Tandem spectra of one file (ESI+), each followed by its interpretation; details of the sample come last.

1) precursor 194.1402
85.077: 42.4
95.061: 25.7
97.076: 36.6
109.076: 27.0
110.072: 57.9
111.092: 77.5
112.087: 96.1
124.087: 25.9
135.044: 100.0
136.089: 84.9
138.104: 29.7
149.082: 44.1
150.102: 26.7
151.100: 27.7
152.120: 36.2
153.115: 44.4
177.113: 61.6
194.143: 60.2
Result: Ion formula C9H16N5+; adduct and structure open. Eluted at 450 s.

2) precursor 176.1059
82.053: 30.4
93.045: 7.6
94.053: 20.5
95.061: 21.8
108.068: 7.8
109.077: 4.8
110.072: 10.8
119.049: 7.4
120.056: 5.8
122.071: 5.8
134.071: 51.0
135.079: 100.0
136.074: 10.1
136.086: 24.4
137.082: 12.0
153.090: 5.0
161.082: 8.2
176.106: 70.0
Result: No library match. No formula scored well. Fragments with one fitting formula: 161.082 C8H9N4+, 137.082 C6H9N4+, 136.086 C7H10N3+, 134.071 C7H8N3+, 122.071 C6H8N3+, 120.056 C6H6N3+, 110.072 C5H8N3+. Eluted at 463 s.

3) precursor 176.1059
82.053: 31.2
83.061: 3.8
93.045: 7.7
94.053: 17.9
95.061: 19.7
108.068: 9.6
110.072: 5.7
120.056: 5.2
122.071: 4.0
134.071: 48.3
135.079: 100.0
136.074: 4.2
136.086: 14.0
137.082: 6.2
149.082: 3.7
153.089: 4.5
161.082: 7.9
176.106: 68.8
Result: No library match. No formula scored well. Fragments with one fitting formula: 161.082 C8H9N4+, 137.082 C6H9N4+, 134.071 C7H8N3+, 120.056 C6H6N3+, 110.072 C5H8N3+. Eluted at 449 s.

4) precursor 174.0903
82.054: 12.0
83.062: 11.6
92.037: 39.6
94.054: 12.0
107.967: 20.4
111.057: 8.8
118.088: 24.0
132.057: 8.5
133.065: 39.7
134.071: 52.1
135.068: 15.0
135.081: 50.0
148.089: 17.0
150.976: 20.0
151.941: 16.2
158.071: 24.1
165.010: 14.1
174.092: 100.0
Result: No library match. No formula scored well. Fragments with one fitting formula: 158.071 C9H8N3+, 134.071 C7H8N3+. Eluted at 465 s.

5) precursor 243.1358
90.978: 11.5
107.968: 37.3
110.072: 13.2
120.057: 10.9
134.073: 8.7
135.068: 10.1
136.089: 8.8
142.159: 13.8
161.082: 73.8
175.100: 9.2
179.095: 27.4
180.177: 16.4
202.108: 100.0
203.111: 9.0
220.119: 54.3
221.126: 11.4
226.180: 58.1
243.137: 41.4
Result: Ion formula C12H15N6+; adduct and structure open. This ion alone may not settle the call. Eluted at 450 s.

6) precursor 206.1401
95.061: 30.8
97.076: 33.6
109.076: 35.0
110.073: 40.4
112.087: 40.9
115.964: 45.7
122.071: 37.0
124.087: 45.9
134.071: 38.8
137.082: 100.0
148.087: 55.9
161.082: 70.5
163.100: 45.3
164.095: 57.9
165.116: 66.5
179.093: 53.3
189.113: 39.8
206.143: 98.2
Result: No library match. No formula scored well. Precursor loses NH3 to 189.113, C2H7N to 161.082. Fragments with one fitting formula: 161.082 C8H9N4+, 148.087 C8H10N3+, 137.082 C6H9N4+, 134.071 C7H8N3+, 124.087 C6H10N3+, 122.071 C6H8N3+, 112.087 C5H10N3+, 109.076 C6H9N2+, 97.076 C5H9N2+, 95.061 C5H7N2+. Eluted at 456 s.

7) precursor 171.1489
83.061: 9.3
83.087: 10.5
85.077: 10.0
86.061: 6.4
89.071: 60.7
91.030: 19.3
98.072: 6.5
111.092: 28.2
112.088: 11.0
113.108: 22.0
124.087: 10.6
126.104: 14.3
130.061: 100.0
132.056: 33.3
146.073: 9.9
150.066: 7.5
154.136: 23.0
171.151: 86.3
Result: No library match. No formula scored well. Fragments with one fitting formula: 113.108 C6H13N2+, 111.092 C6H11N2+, 98.072 C4H8N3+, 89.071 C3H9N2O+, 86.061 C4H8NO+, 85.077 C4H9N2+, 83.061 C4H7N2+. Eluted at 451 s.

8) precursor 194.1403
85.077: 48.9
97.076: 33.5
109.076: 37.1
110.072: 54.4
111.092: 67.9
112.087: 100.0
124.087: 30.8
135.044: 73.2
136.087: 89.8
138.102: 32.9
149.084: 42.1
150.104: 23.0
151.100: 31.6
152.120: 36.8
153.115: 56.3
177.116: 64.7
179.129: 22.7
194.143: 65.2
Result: Ion formula C9H16N5+; adduct and structure open. Eluted at 444 s.

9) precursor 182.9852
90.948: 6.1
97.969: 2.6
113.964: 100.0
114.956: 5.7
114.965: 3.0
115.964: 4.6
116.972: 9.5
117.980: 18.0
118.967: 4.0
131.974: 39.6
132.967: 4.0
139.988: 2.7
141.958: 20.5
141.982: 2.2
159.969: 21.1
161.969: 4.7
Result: Likely inorganic or metal-containing ion. Eluted at 469 s.

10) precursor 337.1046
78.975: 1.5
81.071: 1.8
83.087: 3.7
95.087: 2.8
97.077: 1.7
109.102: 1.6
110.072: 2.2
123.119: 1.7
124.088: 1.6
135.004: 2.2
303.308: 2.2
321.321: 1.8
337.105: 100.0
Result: Tentative composition C18H18NaO5+. A better scan would help confirm this. Eluted at 455 s.

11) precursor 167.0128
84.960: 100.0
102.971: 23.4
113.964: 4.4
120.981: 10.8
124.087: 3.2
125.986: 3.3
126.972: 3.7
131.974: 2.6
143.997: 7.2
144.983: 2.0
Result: Likely inorganic or metal-containing ion. Eluted at 472 s.

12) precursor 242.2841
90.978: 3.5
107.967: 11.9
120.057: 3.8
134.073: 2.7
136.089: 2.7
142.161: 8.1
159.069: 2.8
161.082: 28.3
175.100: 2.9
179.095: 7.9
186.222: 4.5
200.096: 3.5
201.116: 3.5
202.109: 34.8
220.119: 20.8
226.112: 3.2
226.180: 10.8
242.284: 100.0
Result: Tentative composition C16H36N+. Some main peaks are unassigned, so the spectrum may be mixed. Eluted at 453 s.

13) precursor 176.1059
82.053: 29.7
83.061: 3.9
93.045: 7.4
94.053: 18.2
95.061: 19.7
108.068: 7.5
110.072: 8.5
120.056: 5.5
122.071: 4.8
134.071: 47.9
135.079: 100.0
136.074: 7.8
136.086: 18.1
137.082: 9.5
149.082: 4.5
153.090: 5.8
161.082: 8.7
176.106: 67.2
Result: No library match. No formula scored well. Fragments with one fitting formula: 161.082 C8H9N4+, 137.082 C6H9N4+, 134.071 C7H8N3+, 120.056 C6H6N3+, 110.072 C5H8N3+. Eluted at 457 s.

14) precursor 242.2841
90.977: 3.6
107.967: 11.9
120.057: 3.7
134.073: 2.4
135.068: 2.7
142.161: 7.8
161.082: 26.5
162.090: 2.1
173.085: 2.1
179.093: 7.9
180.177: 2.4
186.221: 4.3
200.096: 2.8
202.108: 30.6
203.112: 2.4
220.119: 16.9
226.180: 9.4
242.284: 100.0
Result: Tentative composition C16H36N+. Eluted at 459 s.

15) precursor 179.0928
95.061: 25.4 "C5H7N2+ (loss of C3H4N2O)"
96.056: 9.0 "C4H6N3+ (loss of C4H5NO)"
97.076: 16.2 "C5H9N2+ (loss of C3H2N2O)"
110.072: 23.9 "C5H8N3+ (loss of C3H3NO)"
111.092: 12.4 "C6H11N2+ (loss of C2N2O)"
112.087: 21.5 "C5H10N3+ (loss of C3HNO)"
116.972: 11.5
122.072: 13.0 "C6H8N3+ (loss of C2H3NO)"
136.087: 29.4 "C7H10N3+ (loss of HNCO)"
137.082: 100.0 "C6H9N4+ (loss of C2H2O)"
137.106: 10.9
138.086: 7.8
138.102: 28.9
139.062: 10.2 "C5H7N4O+ (loss of C3H4)"
139.098: 15.8
161.082: 8.8 "C8H9N4+ (loss of H2O)"
162.102: 13.5
179.093: 20.9 "precursor"
Result: Likely formula C8H10N4O ([M+H]+, ion C8H11N4O+). Eluted at 460 s.

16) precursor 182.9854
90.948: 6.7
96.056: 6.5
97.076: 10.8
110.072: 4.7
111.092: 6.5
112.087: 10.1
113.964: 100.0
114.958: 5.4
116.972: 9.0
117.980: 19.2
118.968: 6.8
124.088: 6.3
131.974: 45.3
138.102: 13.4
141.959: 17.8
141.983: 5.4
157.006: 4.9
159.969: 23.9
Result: Likely inorganic or metal-containing ion. Eluted at 461 s.

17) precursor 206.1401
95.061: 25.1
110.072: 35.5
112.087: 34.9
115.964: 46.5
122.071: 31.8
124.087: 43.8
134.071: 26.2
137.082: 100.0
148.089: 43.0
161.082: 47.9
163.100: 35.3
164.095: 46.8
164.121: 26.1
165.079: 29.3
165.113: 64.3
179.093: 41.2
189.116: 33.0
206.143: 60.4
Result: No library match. Formula candidates: C10H16N5+ (score 0.69, explains 56%). Under C10H16N5+: fragment formulas: 165.113 C8H13N4+, 161.082 C8H9N4+, 137.082 C6H9N4+, 134.071 C7H8N3+, 124.087 C6H10N3+, 122.071 C6H8N3+, 112.087 C5H10N3+, 110.072 C5H8N3+, 95.061 C5H7N2+. Precursor loses C2H7N to 161.082. Eluted at 449 s.

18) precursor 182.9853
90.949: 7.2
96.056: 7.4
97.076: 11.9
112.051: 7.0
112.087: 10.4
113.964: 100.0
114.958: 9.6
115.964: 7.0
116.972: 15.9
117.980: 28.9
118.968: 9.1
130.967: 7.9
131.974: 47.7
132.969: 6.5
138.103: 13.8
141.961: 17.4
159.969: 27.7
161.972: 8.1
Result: Likely inorganic or metal-containing ion. Eluted at 448 s.

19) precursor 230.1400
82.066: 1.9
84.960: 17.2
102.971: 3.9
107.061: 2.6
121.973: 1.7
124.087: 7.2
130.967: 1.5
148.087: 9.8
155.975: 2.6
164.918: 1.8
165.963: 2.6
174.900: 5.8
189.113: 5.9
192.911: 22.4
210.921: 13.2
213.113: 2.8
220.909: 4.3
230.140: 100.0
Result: Tentative composition C12H16N5+. Eluted at 472 s.

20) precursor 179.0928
95.061: 22.1 "C5H7N2+ (loss of C3H4N2O)"
96.056: 8.4 "C4H6N3+ (loss of C4H5NO)"
97.076: 14.8 "C5H9N2+ (loss of C3H2N2O)"
110.072: 25.5 "C5H8N3+ (loss of C3H3NO)"
111.092: 12.3 "C6H11N2+ (loss of C2N2O)"
112.087: 21.8 "C5H10N3+ (loss of C3HNO)"
116.972: 8.9
119.049: 7.4
122.071: 10.8 "C6H8N3+ (loss of C2H3NO)"
136.087: 30.4 "C7H10N3+ (loss of HNCO)"
137.082: 100.0 "C6H9N4+ (loss of C2H2O)"
137.106: 10.3
138.102: 30.7
139.061: 10.9 "C5H7N4O+ (loss of C3H4)"
139.098: 15.1
161.082: 9.0 "C8H9N4+ (loss of H2O)"
162.102: 12.4
179.093: 23.0 "precursor"
Result: Tentative composition C8H11N4O+. Eluted at 454 s.

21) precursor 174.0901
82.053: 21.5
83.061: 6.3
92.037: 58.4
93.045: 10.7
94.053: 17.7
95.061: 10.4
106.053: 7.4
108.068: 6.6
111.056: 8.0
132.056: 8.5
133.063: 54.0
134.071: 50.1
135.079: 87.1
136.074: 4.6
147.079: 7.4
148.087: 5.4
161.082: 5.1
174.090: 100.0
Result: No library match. No formula scored well. Fragments with one fitting formula: 161.082 C8H9N4+, 134.071 C7H8N3+, 132.056 C7H6N3+. Eluted at 452 s.

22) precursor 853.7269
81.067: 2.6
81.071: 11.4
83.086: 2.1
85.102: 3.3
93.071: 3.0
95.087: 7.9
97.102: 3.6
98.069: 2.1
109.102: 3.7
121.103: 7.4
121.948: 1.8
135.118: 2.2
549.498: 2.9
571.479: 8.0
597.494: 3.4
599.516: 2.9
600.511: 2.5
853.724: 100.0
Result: Tentative composition C55H97O6+. A better scan would help confirm this. Eluted at 456 s.

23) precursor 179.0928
95.061: 24.3 "C5H7N2+ (loss of C3H4N2O)"
96.056: 7.2 "C4H6N3+ (loss of C4H5NO)"
97.076: 11.5 "C5H9N2+ (loss of C3H2N2O)"
110.072: 20.0 "C5H8N3+ (loss of C3H3NO)"
111.092: 10.8 "C6H11N2+ (loss of C2N2O)"
112.087: 17.1 "C5H10N3+ (loss of C3HNO)"
116.972: 12.5
122.071: 10.6 "C6H8N3+ (loss of C2H3NO)"
136.087: 21.9 "C7H10N3+ (loss of HNCO)"
137.082: 100.0 "C6H9N4+ (loss of C2H2O)"
137.106: 8.5
138.086: 7.6
138.102: 25.6
139.061: 13.6 "C5H7N4O+ (loss of C3H4)"
139.098: 12.3
161.082: 8.1 "C8H9N4+ (loss of H2O)"
162.102: 11.2
179.093: 22.0 "precursor"
Result: Likely formula C8H10N4O ([M+H]+, ion C8H11N4O+). Eluted at 448 s.

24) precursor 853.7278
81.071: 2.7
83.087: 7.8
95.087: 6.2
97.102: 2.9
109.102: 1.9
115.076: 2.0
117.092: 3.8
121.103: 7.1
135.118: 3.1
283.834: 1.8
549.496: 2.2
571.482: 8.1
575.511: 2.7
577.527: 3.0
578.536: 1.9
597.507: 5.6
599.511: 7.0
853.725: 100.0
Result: Tentative composition C55H97O6+. Eluted at 461 s.

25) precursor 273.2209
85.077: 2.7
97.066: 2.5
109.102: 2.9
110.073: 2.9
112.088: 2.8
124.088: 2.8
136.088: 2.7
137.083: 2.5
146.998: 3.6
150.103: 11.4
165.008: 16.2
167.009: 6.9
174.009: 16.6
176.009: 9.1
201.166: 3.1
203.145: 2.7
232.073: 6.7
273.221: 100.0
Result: Tentative composition C19H29O+. The call may need more than this one scan. Eluted at 444 s.

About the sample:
Source given for the study: environmental samples
MS platform: Q Exactive
Study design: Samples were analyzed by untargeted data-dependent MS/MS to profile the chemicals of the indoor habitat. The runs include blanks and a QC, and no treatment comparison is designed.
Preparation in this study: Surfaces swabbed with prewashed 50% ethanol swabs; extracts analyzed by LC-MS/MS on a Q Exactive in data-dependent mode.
Run details: extract: 50% ethanol swab; material: surface swab; setting: roommates apartment
Project: MS Human Habitat Group 4
Keywords: Room, floor, furniture, environment
MassIVE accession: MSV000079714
